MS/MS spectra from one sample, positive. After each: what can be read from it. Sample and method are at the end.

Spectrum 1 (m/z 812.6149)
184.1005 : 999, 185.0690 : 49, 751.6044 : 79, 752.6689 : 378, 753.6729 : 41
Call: Ion formula C46H87NO8P+; adduct and structure open. A better scan would help confirm this. Confidence 0.98. Retention time: 20.9 min.

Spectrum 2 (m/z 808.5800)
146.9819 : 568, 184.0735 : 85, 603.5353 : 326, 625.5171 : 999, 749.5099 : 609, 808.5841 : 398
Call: Neutral losses: C3H9N to 749.5099. Main product ions: 749.5099 C41H75NaO8P+, 146.9819 C2H5NaO4P+. Best ion formula, uncertain: C44H84NNaO8P+. Confidence 0.64. Retention time: 21.0 min.

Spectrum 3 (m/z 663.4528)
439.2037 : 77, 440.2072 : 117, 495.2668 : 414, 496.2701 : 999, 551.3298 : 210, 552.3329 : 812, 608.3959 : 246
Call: Assigned ions: 551.3298 C34H48O4P+, 495.2668 C30H40O4P+, 439.2037 C26H32O4P+. Likely Tris(2,4-di-tert-butylphenyl)phosphate, CC(C)(C)c1ccc(OP(=O)(Oc2ccc(C(C)(C)C)cc2C(C)(C)C)Oc2ccc(C(C)(C)C)cc2C(C)(C)C)c(C(C)(C)C)c1 (C42H63O4P, [M+H]+). Retention time: 21.1 min.

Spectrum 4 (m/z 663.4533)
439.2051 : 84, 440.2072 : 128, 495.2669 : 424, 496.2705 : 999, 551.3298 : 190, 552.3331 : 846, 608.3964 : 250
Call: Fragment formulas: 551.3298 C34H48O4P+, 495.2669 C30H40O4P+, 439.2051 C26H32O4P+. Likely Tris(2,4-di-tert-butylphenyl)phosphate, CC(C)(C)c1ccc(OP(=O)(Oc2ccc(C(C)(C)C)cc2C(C)(C)C)Oc2ccc(C(C)(C)C)cc2C(C)(C)C)c(C(C)(C)C)c1 (C42H63O4P, [M+H]+). Retention time: 21.2 min.

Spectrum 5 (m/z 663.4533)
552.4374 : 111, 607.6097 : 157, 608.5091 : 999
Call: Ion formula C42H64O4P+; adduct and structure open. A better scan would help confirm this. Much of the strong signal is not assigned to this ion. Retention time: 21.3 min.

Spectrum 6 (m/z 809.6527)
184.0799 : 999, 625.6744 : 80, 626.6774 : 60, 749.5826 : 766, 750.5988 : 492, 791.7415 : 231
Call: Best ion formula, uncertain: C47H90N2O6P+. A better scan would help confirm this. Retention time: 21.3 min.

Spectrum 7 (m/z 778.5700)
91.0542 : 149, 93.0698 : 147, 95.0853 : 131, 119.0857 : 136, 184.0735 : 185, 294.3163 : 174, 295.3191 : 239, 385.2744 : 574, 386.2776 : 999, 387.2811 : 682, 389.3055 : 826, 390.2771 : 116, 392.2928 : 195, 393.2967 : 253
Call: Best ion formula, uncertain: C45H81NO7P+. A better scan would help confirm this. Confidence 0.69. Retention time: 21.5 min.

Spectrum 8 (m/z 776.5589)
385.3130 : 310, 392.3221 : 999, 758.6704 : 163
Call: Ion formula C45H79NO7P+; adduct and structure open. Class: Glycerophospholipids. A better scan would help confirm this. Confidence 0.94. Retention time: 21.6 min.

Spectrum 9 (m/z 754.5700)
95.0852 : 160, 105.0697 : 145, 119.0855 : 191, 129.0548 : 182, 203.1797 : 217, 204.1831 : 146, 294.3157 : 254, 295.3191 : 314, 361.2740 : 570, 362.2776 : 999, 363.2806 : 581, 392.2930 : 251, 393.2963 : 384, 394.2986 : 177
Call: By mass alone: 129.0548 C6H9O3+, 119.0855 C9H11+, 105.0697 C8H9+, 95.0852 C7H11+. Retention time: 21.8 min.

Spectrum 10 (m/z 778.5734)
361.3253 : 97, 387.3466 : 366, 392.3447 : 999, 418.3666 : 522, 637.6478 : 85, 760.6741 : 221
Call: Ion formula C45H81NO7P+; adduct and structure open. A better scan would help confirm this. Confidence 0.98. Retention time: 21.9 min.

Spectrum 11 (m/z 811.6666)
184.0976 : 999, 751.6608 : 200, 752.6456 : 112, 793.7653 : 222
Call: Probably SM 42:3;O2, C47H91N2O6P, as [M+H]+. A better scan would help confirm this. Confidence 0.87. Retention time: 22.1 min.

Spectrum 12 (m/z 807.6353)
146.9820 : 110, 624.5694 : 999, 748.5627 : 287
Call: Neutral losses: C3H9N to 748.5627. A weak lead: SM 40:2;O2, C45H89N2O6P, [M+Na]+. Confidence 0.51. Retention time: 22.4 min.

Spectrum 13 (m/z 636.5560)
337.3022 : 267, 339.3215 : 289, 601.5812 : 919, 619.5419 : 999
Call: Best ion formula, uncertain: C39H74NO5+. A better scan would help confirm this. Much of the strong signal is not assigned to this ion. Retention time: 22.5 min.

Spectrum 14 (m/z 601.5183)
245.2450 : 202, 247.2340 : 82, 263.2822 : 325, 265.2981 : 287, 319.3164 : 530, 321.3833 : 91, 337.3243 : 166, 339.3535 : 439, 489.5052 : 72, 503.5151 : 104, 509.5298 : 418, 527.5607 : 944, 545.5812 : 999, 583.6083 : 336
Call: Best ion formula, uncertain: C39H69O4+. Retention time: 22.5 min.

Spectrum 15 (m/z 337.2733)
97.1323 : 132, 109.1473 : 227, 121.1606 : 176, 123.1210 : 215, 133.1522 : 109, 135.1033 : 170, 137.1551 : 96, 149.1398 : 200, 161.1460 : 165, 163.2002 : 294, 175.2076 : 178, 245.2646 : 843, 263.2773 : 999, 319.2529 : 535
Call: Best ion formula, uncertain: C21H37O3+. A better scan would help confirm this. Retention time: 22.5 min.

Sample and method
Source: Homo sapiens
Mass spectrometer: LTQ Velos ETD
Sample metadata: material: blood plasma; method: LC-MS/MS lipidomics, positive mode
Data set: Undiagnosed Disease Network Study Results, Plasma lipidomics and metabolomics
